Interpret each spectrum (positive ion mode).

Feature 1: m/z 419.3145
57.0734 6.5
71.0876 16.4
85.1024 13.0 C6H13+
121.0284 1.4
127.1477 13.8 C9H19+
149.0232 56.9 C8H5O3+
167.0334 3.0 C8H7O4+
275.1632 16.7 C17H23O3+
293.1741 10.1 C17H25O4+
419.3154 100.0 C26H43O4+ (precursor)
Interpretation: Likely Diisononyl phthalate, CC(C)CCCCCCOC(=O)c1ccccc1C(=O)OCCCCCCC(C)C or a close isomer (C26H42O4, [M+H]+). Likely class: Benzene and substituted derivatives. Estimated probability 0.76. tR 4.7 min.
Possible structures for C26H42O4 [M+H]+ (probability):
Diisononyl phthalate, CC(C)CCCCCCOC(=O)c1ccccc1C(=O)OCCCCCCC(C)C 76%
Bis(3,5,5-trimethylhexyl) phthalate, CC(CCOC(=O)c1ccccc1C(=O)OCCC(C)CC(C)(C)C)CC(C)(C)C 8%
not listed 16%

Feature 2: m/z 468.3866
88.1124 1.6
88.1199 1.6
89.0610 3.3
102.1280 1.7
133.0863 9.3
151.0933 1.4
177.1117 8.3
239.1559 5.1
257.2474 1.8
283.1743 55.7 C12H27O7+
451.3633 11.7 C24H51O7+ loss of NH3
451.3835 3.5
468.3860 100.0 C24H54NO7+ (precursor)
Interpretation: [M+NH4]+ of C24H50O7; a weak lead is Hexaethylene glycol monododecyl ether, CCCCCCCCCCCCOCCOCCOCCOCCOCCOCCO or something close to it. Likely class: Organooxygen compounds. Estimated probability 0.51. tR 4.8 min.
Possible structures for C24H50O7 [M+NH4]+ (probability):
Hexaethylene glycol monododecyl ether, CCCCCCCCCCCCOCCOCCOCCOCCOCCOCCO 27%
CCCCCCCCCCC(C)OCCOCCOCCOCCOCCOCCO (in silico) 4%
CCCCCCCC(CCCC)OCCOCCOCCOCCOCCOCCO 3%
not listed 66%

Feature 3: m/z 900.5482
695.5012 1.1
717.4827 16.9
841.4750 16.7 C49H71NaO8P+ loss of C3H9N
897.6705 0.9
900.5470 100.0 C52H80NNaO8P+ (precursor)
Interpretation: Likely the lipid PC 44:12 (C52H80NO8P, [M+Na]+). This ion alone may not settle the call. Estimated probability 0.79. tR 5.6 min.

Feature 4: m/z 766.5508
577.5170 100.0 C37H69O4+
623.5027 12.9 C34H72O7P+
749.5281 10.1 C40H78O10P+ loss of NH3
766.5405 34.1
Interpretation: Best ion formula, uncertain: C40H81NO10P+. tR 5.5 min.

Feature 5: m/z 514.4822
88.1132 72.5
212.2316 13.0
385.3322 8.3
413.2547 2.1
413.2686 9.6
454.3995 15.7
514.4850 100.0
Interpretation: Fragments with one fitting formula: 88.1132 C5H14N+. Tentative formulas, best first: C31H64NO4+ (score 0.53, explains 65%). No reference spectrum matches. tR 5.4 min.

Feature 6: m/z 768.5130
171.1214 1.3
269.2190 1.3
287.2422 1.3
310.2741 8.7 C19H36NO2+
361.2722 39.6 C23H37O3+
408.2618 1.4
528.2643 1.6
528.2756 2.5 C26H43NO8P+
577.5082 3.9
578.5220 5.6
579.5245 14.5
583.4968 3.2
583.5176 2.5
625.4949 1.4
627.5444 3.1
750.5069 1.5
751.5474 1.9
768.5162 100.0 C42H75NO9P+ (precursor)
Interpretation: A weak lead: PS O-36:5, C42H74NO9P, [M+H]+. Estimated probability 0.53. tR 5.5 min.

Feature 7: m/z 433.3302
57.0756 4.7
71.0864 11.4 C5H11+
85.1021 8.9 C6H13+
99.1152 1.4
127.1475 4.5 C9H19+
141.1652 4.4
141.1758 2.4
149.0224 36.8 C8H5O3+
167.0404 0.8
275.1619 10.1
289.1766 9.3
293.1686 3.0
293.1781 1.9
307.1905 7.2 C18H27O4+
433.3305 100.0 C27H45O4+ (precursor)
Interpretation: The ion is C27H45O4+. A better scan would help confirm this. Estimated probability 0.96. tR 5.1 min.

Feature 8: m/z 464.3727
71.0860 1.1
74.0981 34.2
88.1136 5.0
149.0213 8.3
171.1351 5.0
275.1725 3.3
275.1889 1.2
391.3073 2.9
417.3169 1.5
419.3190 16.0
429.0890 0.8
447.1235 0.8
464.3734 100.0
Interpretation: Best ion formula, uncertain: C28H50NO4+. A better scan would help confirm this. tR 4.8 min.

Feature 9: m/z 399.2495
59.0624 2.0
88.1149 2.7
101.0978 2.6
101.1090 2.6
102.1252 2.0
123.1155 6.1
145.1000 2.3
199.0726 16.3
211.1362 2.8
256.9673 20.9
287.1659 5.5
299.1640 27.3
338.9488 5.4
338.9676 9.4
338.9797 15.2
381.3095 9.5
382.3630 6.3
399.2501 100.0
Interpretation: [M+H]+ of C18H39O7P; a weak lead is Tri(butoxyethyl)phosphate, CCCCOCCOP(=O)(OCCOCCCC)OCCOCCCC or something close to it. tR 4.8 min.

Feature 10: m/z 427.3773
71.0927 6.1
88.1147 10.5
89.1098 4.7
121.1019 9.8 C9H13+
139.1178 5.3
185.1172 100.0 C10H17O3+
203.1253 6.4
297.2464 13.5
315.2565 29.0
427.3797 69.8 C26H51O4+ (precursor)
Interpretation: Likely formula C26H50O4 ([M+H]+, ion C26H51O4+). Likely class: Fatty Acyls. A better scan would help confirm this. Estimated probability 0.81. tR 5.5 min.
Possible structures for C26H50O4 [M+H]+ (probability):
Dioctyl sebacate, CCCCCCCCOC(=O)CCCCCCCCC(=O)OCCCCCCCC 29%
bis (2ethylhexyl) sebacate, CCCCC(CC)COC(=O)CCCCCCCCC(=O)OCC(CC)CCCC 13%
not listed 58%

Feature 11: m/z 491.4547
55.0593 0.8
83.0867 2.2 C6H11+
84.0901 1.2
100.1129 28.0 C6H14N+
101.0714 1.1
101.1159 10.4
123.1165 2.6 C9H15+
149.0237 1.1
352.3170 2.9
391.2833 0.8
392.2891 2.6
418.3661 14.4 C27H48NO2+ loss of C4H11N
491.4559 100.0 C31H59N2O2+ (precursor)
Interpretation: [M+H]+ of C31H58N2O2; a weak lead is CCCCCCCCCCCCCCCCCCC1CC(=O)N(C2CC(C)(C)NC(C)(C)C2)C1=O or something close to it. Estimated probability 0.69. tR 4.8 min.
Possible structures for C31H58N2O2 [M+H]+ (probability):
CCCCCCCCCCCCCCCCCCC1CC(=O)N(C2CC(C)(C)NC(C)(C)C2)C1=O 69%
not listed 31%

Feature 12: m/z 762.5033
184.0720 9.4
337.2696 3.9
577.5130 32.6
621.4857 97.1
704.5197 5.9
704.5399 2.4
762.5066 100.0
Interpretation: Best ion formula, uncertain: C43H73NO8P+. tR 5.6 min.

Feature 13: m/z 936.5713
184.0730 7.5 C5H15NO4P+
751.5625 20.7
878.5656 100.0 C52H81NO8P+ loss of C2H2O2
Interpretation: Likely the lipid PS 48:12 (C54H82NO10P, [M+H]+). Estimated probability 0.84. tR 5.6 min.

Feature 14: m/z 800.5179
146.9803 0.8
149.0229 0.6
391.2827 1.1
392.2884 1.2
393.2903 1.4
595.4725 1.6
615.5222 0.8
615.5479 0.5
617.4540 15.4
741.4462 16.0 C41H67NaO8P+ loss of C3H9N
800.5178 100.0 C44H76NNaO8P+ (precursor)
Interpretation: A weak lead: PC 36:6, C44H76NO8P, [M+Na]+. Estimated probability 0.59. tR 5.5 min.

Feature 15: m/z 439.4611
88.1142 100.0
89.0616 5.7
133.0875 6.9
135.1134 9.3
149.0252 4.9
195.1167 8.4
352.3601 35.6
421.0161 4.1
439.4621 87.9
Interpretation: Best ion formula, uncertain: C28H59N2O+. A better scan would help confirm this. tR 5.5 min.

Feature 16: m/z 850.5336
146.9790 0.6
184.0744 1.0
385.2698 0.5
617.4633 0.7
665.5422 1.3
667.4643 16.7
741.4362 1.2
762.4319 0.5
763.4514 3.5 C43H67NNaO7P+•
790.4728 0.9 C45H70NNaO7P+ loss of C3H8O
791.4561 14.3
800.5191 2.7
832.5496 0.6
832.5892 1.6
850.5299 100.0 C48H78NNaO8P+ (precursor)
Interpretation: Likely formula C48H78NO8P ([M+Na]+, ion C48H78NNaO8P+). Likely class: Glycerophospholipids. Estimated probability 0.84. tR 5.5 min.

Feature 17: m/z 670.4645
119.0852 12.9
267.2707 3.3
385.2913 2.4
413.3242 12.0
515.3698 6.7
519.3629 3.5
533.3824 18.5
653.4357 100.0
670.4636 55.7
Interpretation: Likely formula C40H60O7 ([M+NH4]+, ion C40H64NO7+). tR 5.4 min.

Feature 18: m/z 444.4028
57.0732 2.2
71.0869 3.3
88.1134 2.9
121.0642 3.3
121.0997 4.4
139.1118 14.5 C9H15O+
149.1030 2.4
185.1163 100.0 C10H17O3+
203.1291 7.8 C10H19O4+
209.1083 2.8
277.2226 3.0
297.2389 11.9
315.1843 14.7
315.2560 20.3
427.3080 15.8
427.3382 2.7
427.3782 98.4 C26H51O4+ loss of NH3
444.4039 33.5 C26H54NO4+ (precursor)
Interpretation: Likely formula C26H50O4 ([M+NH4]+, ion C26H54NO4+). Likely class: Fatty Acyls. A better scan would help confirm this. Estimated probability 0.93. tR 5.5 min.
Possible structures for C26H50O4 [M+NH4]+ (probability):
Dioctyl sebacate, CCCCCCCCOC(=O)CCCCCCCCC(=O)OCCCCCCCC 30%
bis(6-methylheptyl) decanedioate, CC(C)CCCCCOC(=O)CCCCCCCCC(=O)OCCCCCC(C)C 6%
not listed 64%

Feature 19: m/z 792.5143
184.0767 3.1 C12H10NO+
264.2640 1.5
310.2740 8.6 C19H36NO2+
385.2729 37.8
408.2410 1.2
601.4952 2.4
602.4990 1.3
602.5334 1.9
603.5244 21.3
607.5095 5.8
607.5573 6.0
649.4854 2.1
651.5314 11.4
707.5701 1.2
734.5693 8.0
775.5227 2.2
790.0156 1.2
792.5220 100.0 C44H75NO9P+ (precursor)
Interpretation: Best ion formula, uncertain: C44H75NO9P+. This ion alone may not settle the call. Estimated probability 0.82. tR 5.4 min.

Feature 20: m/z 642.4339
105.0703 11.0 C8H9+
385.2958 6.4 C22H41O5+
505.3510 7.1 C30H49O6+
519.3289 3.6
625.4081 100.0 C38H57O7+ loss of NH3
642.4330 49.0 C38H60NO7+ (precursor)
Interpretation: Best ion formula, uncertain: C38H60NO7+. Estimated probability 0.51. tR 4.9 min.
Possible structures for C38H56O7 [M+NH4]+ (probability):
CCCCCCCCCCCCCCCC(=O)OCC(O)C1OC(c2ccc(C)cc2)OC2COC(c3ccc(C)cc3)OC21 (in silico) 10%
not listed 90%

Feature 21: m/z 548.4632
60.0801 4.7 C3H10N+
88.1092 8.5
100.1080 4.0
100.1129 6.0 C6H14N+
101.1155 11.1
102.1285 100.0 C6H16N+
414.2687 12.2
475.4147 17.5
513.3392 22.7
530.3576 4.6
548.4688 98.4 C32H63NNaO4+ (precursor)
Interpretation: Best ion formula, uncertain: C32H63NNaO4+. This ion alone may not settle the call. Estimated probability 0.64. tR 5.4 min.

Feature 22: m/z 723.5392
518.4883 0.7
540.4738 20.1
664.4656 29.0 C36H68NNaO6P+ loss of C3H9N
721.2239 0.8
723.5388 100.0 C39H77N2NaO6P+ (precursor)
Interpretation: A weak lead: SM 34:2;O2, C39H77N2O6P, [M+Na]+. Estimated probability 0.56. tR 5.4 min.

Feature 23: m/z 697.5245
506.4751 3.3 C36H60N+
514.4570 20.1
599.5008 0.7
638.4031 3.0
638.4529 22.1 C34H66NNaO6P+ loss of C3H9N
697.5231 100.0 C37H75N2NaO6P+ (precursor)
Interpretation: Likely the lipid SM 32:1;O2 (C37H75N2O6P, [M+Na]+). Estimated probability 0.82. tR 5.2 min.

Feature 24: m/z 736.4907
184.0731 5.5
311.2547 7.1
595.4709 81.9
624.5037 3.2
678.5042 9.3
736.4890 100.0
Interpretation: The ion is C41H71NO8P+. tR 5.4 min.

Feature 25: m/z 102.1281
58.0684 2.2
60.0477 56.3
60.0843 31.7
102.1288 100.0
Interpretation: Best ion formula, uncertain: C6H16N+. tR 4.8 min.

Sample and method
Run type: pooled QC
Study: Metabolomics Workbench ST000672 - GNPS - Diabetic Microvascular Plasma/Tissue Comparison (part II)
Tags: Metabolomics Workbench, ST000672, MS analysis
